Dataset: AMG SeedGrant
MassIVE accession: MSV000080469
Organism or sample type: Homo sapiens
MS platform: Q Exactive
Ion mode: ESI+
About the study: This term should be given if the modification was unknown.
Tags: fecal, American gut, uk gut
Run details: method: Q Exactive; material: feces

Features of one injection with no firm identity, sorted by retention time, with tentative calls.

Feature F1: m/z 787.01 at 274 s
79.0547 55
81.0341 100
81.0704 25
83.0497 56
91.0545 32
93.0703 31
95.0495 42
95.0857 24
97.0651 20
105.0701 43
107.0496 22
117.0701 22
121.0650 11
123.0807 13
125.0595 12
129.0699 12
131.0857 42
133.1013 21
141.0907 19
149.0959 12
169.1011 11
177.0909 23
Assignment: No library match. Formula: undetermined. Fragments with one fitting formula: 169.1011 C13H13+, 133.1013 C10H13+, 131.0857 C10H11+, 129.0699 C10H9+, 123.0807 C8H11O+, 121.0650 C8H9O+, 117.0701 C9H9+, 107.0496 C7H7O+, 105.0701 C8H9+, 97.0651 C6H9O+, 95.0857 C7H11+, 95.0495 C6H7O+, 93.0703 C7H9+, 91.0545 C7H7+, 83.0497 C5H7O+, 81.0704 C6H9+, 81.0341 C5H5O+, 79.0547 C6H7+. Commonly read as 91.0545 (benzyl or tropylium), though other structures fit.

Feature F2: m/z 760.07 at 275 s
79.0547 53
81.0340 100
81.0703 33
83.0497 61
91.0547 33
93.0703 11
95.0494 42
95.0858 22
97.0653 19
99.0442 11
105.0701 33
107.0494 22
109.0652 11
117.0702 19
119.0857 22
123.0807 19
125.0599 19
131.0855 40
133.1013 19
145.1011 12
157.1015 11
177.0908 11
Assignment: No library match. Formula: undetermined. Fragments with one fitting formula: 157.1015 C12H13+, 145.1011 C11H13+, 133.1013 C10H13+, 131.0855 C10H11+, 125.0599 C7H9O2+, 123.0807 C8H11O+, 119.0857 C9H11+, 117.0702 C9H9+, 109.0652 C7H9O+, 107.0494 C7H7O+, 105.0701 C8H9+, 99.0442 C5H7O2+, 97.0653 C6H9O+, 95.0858 C7H11+, 95.0494 C6H7O+, 93.0703 C7H9+, 91.0547 C7H7+, 83.0497 C5H7O+, 81.0703 C6H9+, 81.0340 C5H5O+, 79.0547 C6H7+. Commonly read as 91.0547 (benzyl or tropylium), though other structures fit.

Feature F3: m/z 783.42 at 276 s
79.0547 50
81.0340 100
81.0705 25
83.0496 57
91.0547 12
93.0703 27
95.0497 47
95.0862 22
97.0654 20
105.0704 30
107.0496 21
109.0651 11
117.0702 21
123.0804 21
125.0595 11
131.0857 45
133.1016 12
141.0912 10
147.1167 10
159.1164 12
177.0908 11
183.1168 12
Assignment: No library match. Formula: undetermined. Fragments with one fitting formula: 159.1164 C12H15+, 147.1167 C11H15+, 141.0912 C8H13O2+, 133.1016 C10H13+, 131.0857 C10H11+, 123.0804 C8H11O+, 117.0702 C9H9+, 109.0651 C7H9O+, 107.0496 C7H7O+, 105.0704 C8H9+, 97.0654 C6H9O+, 95.0862 C7H11+, 95.0497 C6H7O+, 93.0703 C7H9+, 91.0547 C7H7+, 83.0496 C5H7O+, 81.0705 C6H9+, 81.0340 C5H5O+, 79.0547 C6H7+.

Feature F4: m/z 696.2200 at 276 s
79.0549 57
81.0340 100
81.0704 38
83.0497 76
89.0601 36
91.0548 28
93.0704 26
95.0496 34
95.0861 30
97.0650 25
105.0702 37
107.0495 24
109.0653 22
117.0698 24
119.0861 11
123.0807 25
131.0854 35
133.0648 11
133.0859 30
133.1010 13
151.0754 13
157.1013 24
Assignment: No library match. Formula: undetermined. Fragments with one fitting formula: 157.1013 C12H13+, 133.1010 C10H13+, 133.0859 C6H13O3+, 131.0854 C10H11+, 123.0807 C8H11O+, 119.0861 C9H11+, 117.0698 C9H9+, 109.0653 C7H9O+, 107.0495 C7H7O+, 105.0702 C8H9+, 97.0650 C6H9O+, 95.0861 C7H11+, 95.0496 C6H7O+, 93.0704 C7H9+, 91.0548 C7H7+, 89.0601 C4H9O2+, 83.0497 C5H7O+, 81.0704 C6H9+, 81.0340 C5H5O+, 79.0549 C6H7+. Commonly read as 133.0859 (polyethylene glycol unit), 91.0548 (benzyl or tropylium), 89.0601 (polyethylene glycol unit), though other structures fit.

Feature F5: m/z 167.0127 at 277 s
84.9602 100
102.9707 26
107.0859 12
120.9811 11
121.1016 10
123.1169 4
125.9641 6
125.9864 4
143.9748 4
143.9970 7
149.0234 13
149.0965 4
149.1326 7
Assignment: Likely calcium adduct ion: CaC5H7N2O2+.

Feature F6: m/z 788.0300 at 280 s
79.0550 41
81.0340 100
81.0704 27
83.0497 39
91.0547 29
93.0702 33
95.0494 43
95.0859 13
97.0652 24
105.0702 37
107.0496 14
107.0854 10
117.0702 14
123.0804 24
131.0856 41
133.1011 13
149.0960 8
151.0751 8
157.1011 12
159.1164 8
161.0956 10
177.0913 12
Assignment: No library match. Formula: undetermined. Fragments with one fitting formula: 159.1164 C12H15+, 157.1011 C12H13+, 149.0960 C10H13O+, 133.1011 C10H13+, 131.0856 C10H11+, 123.0804 C8H11O+, 117.0702 C9H9+, 107.0854 C8H11+, 107.0496 C7H7O+, 105.0702 C8H9+, 97.0652 C6H9O+, 95.0859 C7H11+, 95.0494 C6H7O+, 93.0702 C7H9+, 91.0547 C7H7+, 83.0497 C5H7O+, 81.0704 C6H9+, 81.0340 C5H5O+, 79.0550 C6H7+. Commonly read as 91.0547 (benzyl or tropylium), though other structures fit.

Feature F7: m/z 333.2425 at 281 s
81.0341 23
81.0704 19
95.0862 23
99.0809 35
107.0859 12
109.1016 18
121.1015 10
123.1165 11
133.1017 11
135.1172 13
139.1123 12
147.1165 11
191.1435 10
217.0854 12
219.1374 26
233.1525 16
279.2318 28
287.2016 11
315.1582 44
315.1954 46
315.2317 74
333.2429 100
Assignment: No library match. Formula: undetermined. Fragments with one fitting formula: 147.1165 C11H15+, 139.1123 C9H15O+, 135.1172 C10H15+, 133.1017 C10H13+, 123.1165 C9H15+, 121.1015 C9H13+, 109.1016 C8H13+, 107.0859 C8H11+, 99.0809 C6H11O+, 95.0862 C7H11+, 81.0704 C6H9+, 81.0341 C5H5O+.

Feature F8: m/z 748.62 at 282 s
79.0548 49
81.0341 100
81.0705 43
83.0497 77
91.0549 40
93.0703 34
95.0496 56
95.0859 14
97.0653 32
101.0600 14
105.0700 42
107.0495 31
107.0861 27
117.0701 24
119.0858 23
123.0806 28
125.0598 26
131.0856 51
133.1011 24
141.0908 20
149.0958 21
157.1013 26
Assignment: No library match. Formula: undetermined. Fragments with one fitting formula: 157.1013 C12H13+, 133.1011 C10H13+, 131.0856 C10H11+, 125.0598 C7H9O2+, 123.0806 C8H11O+, 119.0858 C9H11+, 117.0701 C9H9+, 107.0861 C8H11+, 107.0495 C7H7O+, 105.0700 C8H9+, 101.0600 C5H9O2+, 97.0653 C6H9O+, 95.0859 C7H11+, 95.0496 C6H7O+, 93.0703 C7H9+, 91.0549 C7H7+, 83.0497 C5H7O+, 81.0705 C6H9+, 81.0341 C5H5O+, 79.0548 C6H7+. Commonly read as 91.0549 (benzyl or tropylium), though other structures fit.

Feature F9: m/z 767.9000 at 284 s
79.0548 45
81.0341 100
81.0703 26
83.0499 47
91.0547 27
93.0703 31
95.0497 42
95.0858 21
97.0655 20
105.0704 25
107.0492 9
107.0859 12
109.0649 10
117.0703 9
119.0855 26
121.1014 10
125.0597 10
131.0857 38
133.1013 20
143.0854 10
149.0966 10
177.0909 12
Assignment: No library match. Formula: undetermined. Fragments with one fitting formula: 149.0966 C10H13O+, 143.0854 C11H11+, 133.1013 C10H13+, 131.0857 C10H11+, 125.0597 C7H9O2+, 121.1014 C9H13+, 119.0855 C9H11+, 117.0703 C9H9+, 109.0649 C7H9O+, 107.0859 C8H11+, 107.0492 C7H7O+, 105.0704 C8H9+, 97.0655 C6H9O+, 95.0858 C7H11+, 95.0497 C6H7O+, 93.0703 C7H9+, 91.0547 C7H7+, 83.0499 C5H7O+, 81.0703 C6H9+, 81.0341 C5H5O+, 79.0548 C6H7+. Commonly read as 91.0547 (benzyl or tropylium), though other structures fit.

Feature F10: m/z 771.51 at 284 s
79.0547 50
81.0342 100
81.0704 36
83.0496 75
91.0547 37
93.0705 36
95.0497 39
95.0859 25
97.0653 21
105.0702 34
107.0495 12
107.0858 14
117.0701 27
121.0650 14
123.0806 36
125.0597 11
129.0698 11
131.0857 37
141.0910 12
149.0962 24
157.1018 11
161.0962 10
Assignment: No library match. Formula: undetermined. Fragments with one fitting formula: 157.1018 C12H13+, 149.0962 C10H13O+, 141.0910 C8H13O2+, 131.0857 C10H11+, 129.0698 C10H9+, 125.0597 C7H9O2+, 123.0806 C8H11O+, 121.0650 C8H9O+, 117.0701 C9H9+, 107.0858 C8H11+, 107.0495 C7H7O+, 105.0702 C8H9+, 97.0653 C6H9O+, 95.0859 C7H11+, 95.0497 C6H7O+, 93.0705 C7H9+, 91.0547 C7H7+, 83.0496 C5H7O+, 81.0704 C6H9+, 81.0342 C5H5O+, 79.0547 C6H7+. Commonly read as 91.0547 (benzyl or tropylium), though other structures fit.

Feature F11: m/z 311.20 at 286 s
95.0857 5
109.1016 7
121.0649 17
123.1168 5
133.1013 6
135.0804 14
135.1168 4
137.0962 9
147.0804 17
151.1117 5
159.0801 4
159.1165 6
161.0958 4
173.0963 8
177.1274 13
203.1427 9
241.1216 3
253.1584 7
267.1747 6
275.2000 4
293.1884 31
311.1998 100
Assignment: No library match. Formula: undetermined. Fragments with one fitting formula: 159.1165 C12H15+, 151.1117 C10H15O+, 137.0962 C9H13O+, 135.1168 C10H15+, 135.0804 C9H11O+, 133.1013 C10H13+, 123.1168 C9H15+, 121.0649 C8H9O+, 109.1016 C8H13+, 95.0857 C7H11+.

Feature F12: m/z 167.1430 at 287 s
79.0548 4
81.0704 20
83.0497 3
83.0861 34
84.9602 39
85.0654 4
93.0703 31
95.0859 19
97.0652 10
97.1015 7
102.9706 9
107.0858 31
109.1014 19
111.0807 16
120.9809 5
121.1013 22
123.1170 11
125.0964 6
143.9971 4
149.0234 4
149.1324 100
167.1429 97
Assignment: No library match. Formula: undetermined. Fragments with one fitting formula: 149.1324 C11H17+, 125.0964 C8H13O+, 123.1170 C9H15+, 121.1013 C9H13+, 111.0807 C7H11O+, 109.1014 C8H13+, 107.0858 C8H11+, 97.1015 C7H13+, 97.0652 C6H9O+, 95.0859 C7H11+, 93.0703 C7H9+, 83.0861 C6H11+, 81.0704 C6H9+.

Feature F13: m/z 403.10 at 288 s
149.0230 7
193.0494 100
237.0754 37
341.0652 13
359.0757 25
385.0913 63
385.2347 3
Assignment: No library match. Formula: undetermined.

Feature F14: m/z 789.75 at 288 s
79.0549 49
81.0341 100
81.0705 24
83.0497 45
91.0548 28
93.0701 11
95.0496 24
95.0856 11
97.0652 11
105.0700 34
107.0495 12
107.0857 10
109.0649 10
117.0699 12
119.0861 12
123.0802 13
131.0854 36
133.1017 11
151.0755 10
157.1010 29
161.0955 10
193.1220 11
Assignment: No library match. Formula: undetermined. Fragments with one fitting formula: 157.1010 C12H13+, 133.1017 C10H13+, 131.0854 C10H11+, 119.0861 C9H11+, 117.0699 C9H9+, 109.0649 C7H9O+, 107.0857 C8H11+, 107.0495 C7H7O+, 105.0700 C8H9+, 97.0652 C6H9O+, 95.0856 C7H11+, 95.0496 C6H7O+, 93.0701 C7H9+, 91.0548 C7H7+, 83.0497 C5H7O+, 81.0705 C6H9+, 81.0341 C5H5O+, 79.0549 C6H7+. Commonly read as 91.0548 (benzyl or tropylium), though other structures fit.

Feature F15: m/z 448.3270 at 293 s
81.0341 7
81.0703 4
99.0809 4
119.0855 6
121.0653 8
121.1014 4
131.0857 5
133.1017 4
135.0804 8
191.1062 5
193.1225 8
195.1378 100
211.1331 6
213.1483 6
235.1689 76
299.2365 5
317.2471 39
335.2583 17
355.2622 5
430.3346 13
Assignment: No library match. Formula: undetermined. Fragments with one fitting formula: 135.0804 C9H11O+, 121.0653 C8H9O+, 119.0855 C9H11+, 81.0341 C5H5O+.

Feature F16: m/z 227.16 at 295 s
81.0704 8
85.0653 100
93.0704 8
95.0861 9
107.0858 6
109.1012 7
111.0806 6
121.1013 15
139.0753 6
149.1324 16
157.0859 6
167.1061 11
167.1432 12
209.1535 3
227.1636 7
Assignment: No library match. Formula: undetermined. Fragments with one fitting formula: 95.0861 C7H11+, 93.0704 C7H9+, 81.0704 C6H9+.

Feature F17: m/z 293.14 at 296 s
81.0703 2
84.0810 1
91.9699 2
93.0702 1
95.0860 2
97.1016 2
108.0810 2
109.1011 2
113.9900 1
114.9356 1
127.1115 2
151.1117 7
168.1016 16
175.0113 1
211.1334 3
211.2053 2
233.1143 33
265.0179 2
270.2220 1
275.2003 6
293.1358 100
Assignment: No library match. Formula: undetermined. Fragments with one fitting formula: 151.1117 C10H15O+, 109.1011 C8H13+, 95.0860 C7H11+, 81.0703 C6H9+.

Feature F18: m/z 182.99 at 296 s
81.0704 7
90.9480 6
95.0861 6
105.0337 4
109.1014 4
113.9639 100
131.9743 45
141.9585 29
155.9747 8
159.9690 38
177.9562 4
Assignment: Likely inorganic or metal-containing ion.

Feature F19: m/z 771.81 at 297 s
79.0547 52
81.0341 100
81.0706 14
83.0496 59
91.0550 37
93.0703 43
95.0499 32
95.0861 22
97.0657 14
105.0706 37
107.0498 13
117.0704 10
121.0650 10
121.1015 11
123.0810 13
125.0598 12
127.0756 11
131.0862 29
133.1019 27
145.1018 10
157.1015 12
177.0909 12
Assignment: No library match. Formula: undetermined. Fragments with one fitting formula: 157.1015 C12H13+, 145.1018 C11H13+, 133.1019 C10H13+, 131.0862 C10H11+, 127.0756 C7H11O2+, 125.0598 C7H9O2+, 123.0810 C8H11O+, 121.1015 C9H13+, 121.0650 C8H9O+, 117.0704 C9H9+, 107.0498 C7H7O+, 105.0706 C8H9+, 95.0861 C7H11+, 95.0499 C6H7O+, 93.0703 C7H9+, 91.0550 C7H7+, 83.0496 C5H7O+, 81.0706 C6H9+, 81.0341 C5H5O+, 79.0547 C6H7+. Commonly read as 91.0550 (benzyl or tropylium), though other structures fit.

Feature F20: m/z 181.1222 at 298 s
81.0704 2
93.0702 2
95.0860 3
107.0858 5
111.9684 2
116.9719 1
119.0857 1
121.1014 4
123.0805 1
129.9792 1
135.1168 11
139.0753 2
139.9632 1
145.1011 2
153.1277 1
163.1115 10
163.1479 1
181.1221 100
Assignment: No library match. Formula: undetermined. Fragments with one fitting formula: 135.1168 C10H15+, 123.0805 C8H11O+, 121.1014 C9H13+, 119.0857 C9H11+, 107.0858 C8H11+, 95.0860 C7H11+, 93.0702 C7H9+, 81.0704 C6H9+.

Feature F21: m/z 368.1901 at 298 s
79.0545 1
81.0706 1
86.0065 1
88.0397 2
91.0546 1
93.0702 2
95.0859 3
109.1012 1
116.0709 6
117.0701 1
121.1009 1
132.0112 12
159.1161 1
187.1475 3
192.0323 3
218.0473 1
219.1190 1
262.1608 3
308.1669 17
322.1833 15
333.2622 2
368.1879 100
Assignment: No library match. Formula: undetermined. Fragments with one fitting formula: 159.1161 C12H15+, 121.1009 C9H13+, 117.0701 C9H9+, 116.0709 C5H10NO2+, 109.1012 C8H13+, 95.0859 C7H11+, 93.0702 C7H9+, 91.0546 C7H7+, 88.0397 C3H6NO2+, 81.0706 C6H9+, 79.0545 C6H7+.

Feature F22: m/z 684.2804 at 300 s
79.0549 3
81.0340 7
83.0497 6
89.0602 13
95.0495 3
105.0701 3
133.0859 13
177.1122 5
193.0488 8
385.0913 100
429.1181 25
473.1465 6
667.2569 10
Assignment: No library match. Formula: undetermined. Fragments with one fitting formula: 133.0859 C6H13O3+, 89.0602 C4H9O2+, 83.0497 C5H7O+, 81.0340 C5H5O+.
